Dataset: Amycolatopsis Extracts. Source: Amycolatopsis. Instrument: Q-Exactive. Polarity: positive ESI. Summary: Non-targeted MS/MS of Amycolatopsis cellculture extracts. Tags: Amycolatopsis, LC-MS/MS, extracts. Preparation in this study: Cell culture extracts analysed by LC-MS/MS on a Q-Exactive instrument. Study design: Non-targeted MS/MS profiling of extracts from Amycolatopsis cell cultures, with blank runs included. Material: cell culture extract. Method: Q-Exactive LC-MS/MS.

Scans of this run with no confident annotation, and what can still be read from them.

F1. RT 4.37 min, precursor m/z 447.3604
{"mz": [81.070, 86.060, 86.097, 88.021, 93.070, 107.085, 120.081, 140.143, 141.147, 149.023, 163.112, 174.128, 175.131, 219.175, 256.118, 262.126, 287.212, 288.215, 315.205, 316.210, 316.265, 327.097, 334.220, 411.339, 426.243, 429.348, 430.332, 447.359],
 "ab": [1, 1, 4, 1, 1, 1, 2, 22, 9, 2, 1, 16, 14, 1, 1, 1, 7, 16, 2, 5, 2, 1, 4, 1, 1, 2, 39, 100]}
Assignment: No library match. No confident formula. Small ions: 174.128 C12H16N+, 140.143 C9H18N+, 120.081 C8H10N+, 86.097 C5H12N+.

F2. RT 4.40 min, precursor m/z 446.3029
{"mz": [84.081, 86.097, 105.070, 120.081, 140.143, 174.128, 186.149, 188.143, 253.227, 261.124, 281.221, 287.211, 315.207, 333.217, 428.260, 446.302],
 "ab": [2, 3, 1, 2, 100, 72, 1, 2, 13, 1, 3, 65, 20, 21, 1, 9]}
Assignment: Best ion formula, uncertain: C25H40N3O4+. Likely class: Carboxylic acids and derivatives. Estimated probability 0.85.

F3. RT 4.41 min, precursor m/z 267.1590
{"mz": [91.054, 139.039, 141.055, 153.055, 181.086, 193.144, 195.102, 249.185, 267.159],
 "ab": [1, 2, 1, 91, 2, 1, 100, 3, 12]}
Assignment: Ion C15H23O4+, likely [M+H]+ of C15H22O4; structure open. Estimated probability 0.79.

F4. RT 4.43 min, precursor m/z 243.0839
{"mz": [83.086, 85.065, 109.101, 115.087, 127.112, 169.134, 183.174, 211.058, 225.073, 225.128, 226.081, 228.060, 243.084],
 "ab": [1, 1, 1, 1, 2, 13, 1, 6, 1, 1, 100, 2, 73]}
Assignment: Ion C15H15OS+, likely [M+H]+ of C15H14OS; structure open. Estimated probability 0.88.
Ranked candidates for C15H14OS [M+H]+: 9,9-dimethylthioxanthene 10-oxide, CC1(C)c2ccccc2S(=O)c2ccccc21 0.10; 2,7-dimethyl-9H-thioxanthene 10-oxide, Cc1ccc2c(c1)Cc1cc(C)ccc1S2=O 0.07; 2-ethyl-8-methyldibenzothiophene 5-oxide, CCc1ccc2c(c1)-c1cc(C)ccc1S2=O 0.04; 1,2-dimethyl-9H-thioxanthene 10-oxide, Cc1ccc2c(c1C)Cc1ccccc1S2=O 0.04; other 0.75

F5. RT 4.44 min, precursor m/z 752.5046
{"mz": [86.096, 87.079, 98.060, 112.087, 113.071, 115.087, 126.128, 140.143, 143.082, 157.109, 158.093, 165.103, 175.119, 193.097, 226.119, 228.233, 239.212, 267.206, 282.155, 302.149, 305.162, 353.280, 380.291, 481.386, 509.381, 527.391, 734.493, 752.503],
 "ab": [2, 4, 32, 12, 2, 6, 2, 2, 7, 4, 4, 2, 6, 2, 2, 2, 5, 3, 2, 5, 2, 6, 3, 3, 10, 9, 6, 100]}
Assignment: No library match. No confident formula. Precursor loses H2O to 734.493. Small ions: 165.103 C9H13N2O+, 143.082 C6H11N2O2+, 140.143 C9H18N+, 115.087 C5H11N2O+, 113.071 C5H9N2O+.

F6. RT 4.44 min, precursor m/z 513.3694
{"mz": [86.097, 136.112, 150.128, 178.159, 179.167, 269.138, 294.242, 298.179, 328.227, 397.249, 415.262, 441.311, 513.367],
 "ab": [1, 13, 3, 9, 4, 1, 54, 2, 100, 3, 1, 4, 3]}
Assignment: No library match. Tentative formulas, best first: C31H49N2O4+ 0.48. Small ions: 136.112 C9H14N+.

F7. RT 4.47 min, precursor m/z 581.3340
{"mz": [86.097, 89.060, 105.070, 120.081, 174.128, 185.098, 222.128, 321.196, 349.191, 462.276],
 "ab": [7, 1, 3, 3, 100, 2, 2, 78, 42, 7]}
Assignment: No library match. Tentative formulas, best first: C30H50N2O7P+ 0.15. Small ions: 174.128 C12H16N+, 86.097 C5H12N+.

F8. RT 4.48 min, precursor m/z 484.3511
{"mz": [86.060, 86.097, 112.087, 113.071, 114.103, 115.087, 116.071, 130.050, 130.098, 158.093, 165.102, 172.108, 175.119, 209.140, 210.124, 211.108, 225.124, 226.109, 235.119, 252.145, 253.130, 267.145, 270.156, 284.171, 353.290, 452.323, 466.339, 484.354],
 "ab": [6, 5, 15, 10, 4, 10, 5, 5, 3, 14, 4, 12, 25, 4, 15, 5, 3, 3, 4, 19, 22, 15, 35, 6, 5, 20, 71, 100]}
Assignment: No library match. Tentative formulas, best first: C24H46N5O5+ 0.14. Precursor loses H2O to 466.339, CH4O to 452.323. Small ions: 130.050 C5H8NO3+, 116.071 C5H10NO2+, 115.087 C5H11N2O+, 113.071 C5H9N2O+, 86.060 C4H8NO+.

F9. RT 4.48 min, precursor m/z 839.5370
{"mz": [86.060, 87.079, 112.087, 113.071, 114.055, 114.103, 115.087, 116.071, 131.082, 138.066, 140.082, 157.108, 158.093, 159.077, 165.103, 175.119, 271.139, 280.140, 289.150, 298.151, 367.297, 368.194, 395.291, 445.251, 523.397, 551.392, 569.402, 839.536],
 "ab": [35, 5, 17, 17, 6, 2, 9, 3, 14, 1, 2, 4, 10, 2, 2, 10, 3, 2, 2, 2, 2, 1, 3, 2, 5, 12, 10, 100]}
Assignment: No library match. No confident formula. Small ions: 131.082 C5H11N2O2+, 115.087 C5H11N2O+, 114.055 C5H8NO2+, 113.071 C5H9N2O+, 86.060 C4H8NO+.

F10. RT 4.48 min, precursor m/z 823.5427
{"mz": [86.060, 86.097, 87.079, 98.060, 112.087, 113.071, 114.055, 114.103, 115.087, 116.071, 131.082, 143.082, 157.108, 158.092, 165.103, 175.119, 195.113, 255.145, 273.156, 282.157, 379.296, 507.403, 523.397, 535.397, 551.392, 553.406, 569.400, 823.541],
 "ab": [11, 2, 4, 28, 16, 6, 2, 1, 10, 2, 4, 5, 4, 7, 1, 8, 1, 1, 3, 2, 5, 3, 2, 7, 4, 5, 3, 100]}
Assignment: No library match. No confident formula. Small ions: 143.082 C6H11N2O2+, 115.087 C5H11N2O+, 114.055 C5H8NO2+, 113.071 C5H9N2O+, 86.060 C4H8NO+.

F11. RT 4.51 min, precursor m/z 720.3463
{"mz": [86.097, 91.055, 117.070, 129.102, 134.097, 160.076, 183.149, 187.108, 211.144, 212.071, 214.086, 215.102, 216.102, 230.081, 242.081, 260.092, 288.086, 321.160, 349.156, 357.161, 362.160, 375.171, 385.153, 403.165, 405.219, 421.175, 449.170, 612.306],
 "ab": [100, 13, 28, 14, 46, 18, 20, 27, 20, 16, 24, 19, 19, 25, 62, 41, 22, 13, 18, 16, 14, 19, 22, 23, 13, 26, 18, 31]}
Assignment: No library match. No confident formula. Small ions: 134.097 C9H12N+, 117.070 C9H9+, 91.055 C7H7+, 86.097 C5H12N+. Possible markers: 86.097 (leucine or isoleucine immonium).

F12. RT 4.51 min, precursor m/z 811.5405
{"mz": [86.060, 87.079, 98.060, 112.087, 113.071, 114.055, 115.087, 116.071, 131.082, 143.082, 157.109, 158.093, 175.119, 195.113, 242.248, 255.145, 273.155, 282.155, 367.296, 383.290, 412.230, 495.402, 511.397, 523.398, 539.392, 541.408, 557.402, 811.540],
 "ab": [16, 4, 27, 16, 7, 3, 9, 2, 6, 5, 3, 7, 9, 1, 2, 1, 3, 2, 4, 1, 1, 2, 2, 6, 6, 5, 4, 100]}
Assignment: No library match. No confident formula. Small ions: 143.082 C6H11N2O2+, 131.082 C5H11N2O2+, 115.087 C5H11N2O+, 113.071 C5H9N2O+, 86.060 C4H8NO+.

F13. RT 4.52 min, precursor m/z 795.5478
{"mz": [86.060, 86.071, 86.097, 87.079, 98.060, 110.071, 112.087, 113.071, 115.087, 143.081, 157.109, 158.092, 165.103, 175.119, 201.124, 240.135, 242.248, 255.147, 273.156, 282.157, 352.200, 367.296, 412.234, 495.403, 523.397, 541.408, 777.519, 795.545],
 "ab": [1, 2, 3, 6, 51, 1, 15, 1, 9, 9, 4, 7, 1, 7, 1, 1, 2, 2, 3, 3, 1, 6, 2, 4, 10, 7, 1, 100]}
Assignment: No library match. No confident formula. Small ions: 143.081 C6H11N2O2+, 115.087 C5H11N2O+, 86.097 C5H12N+.

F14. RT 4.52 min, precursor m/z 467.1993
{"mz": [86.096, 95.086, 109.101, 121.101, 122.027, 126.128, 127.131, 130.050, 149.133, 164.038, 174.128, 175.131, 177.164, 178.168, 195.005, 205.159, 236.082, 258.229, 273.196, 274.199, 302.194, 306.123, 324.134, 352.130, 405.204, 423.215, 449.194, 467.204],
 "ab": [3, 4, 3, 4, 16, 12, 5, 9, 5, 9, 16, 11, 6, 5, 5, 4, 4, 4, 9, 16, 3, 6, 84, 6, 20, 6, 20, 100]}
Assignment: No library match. No confident formula. Small ions: 174.128 C12H16N+, 149.133 C11H17+, 130.050 C5H8NO3+, 126.128 C8H16N+.

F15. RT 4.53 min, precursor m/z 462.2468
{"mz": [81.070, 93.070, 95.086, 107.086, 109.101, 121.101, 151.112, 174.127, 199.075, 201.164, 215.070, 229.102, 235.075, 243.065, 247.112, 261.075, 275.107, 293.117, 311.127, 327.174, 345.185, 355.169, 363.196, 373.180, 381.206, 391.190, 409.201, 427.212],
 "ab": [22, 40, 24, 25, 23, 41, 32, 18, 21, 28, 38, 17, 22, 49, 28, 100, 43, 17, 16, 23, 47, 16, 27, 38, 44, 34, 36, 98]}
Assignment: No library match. Tentative formulas, best first: C25H36NO7+ 0.24. Precursor loses H2O + NH3 to 427.212. Small ions: 121.101 C9H13+, 109.101 C8H13+, 107.086 C8H11+, 95.086 C7H11+, 93.070 C7H9+.
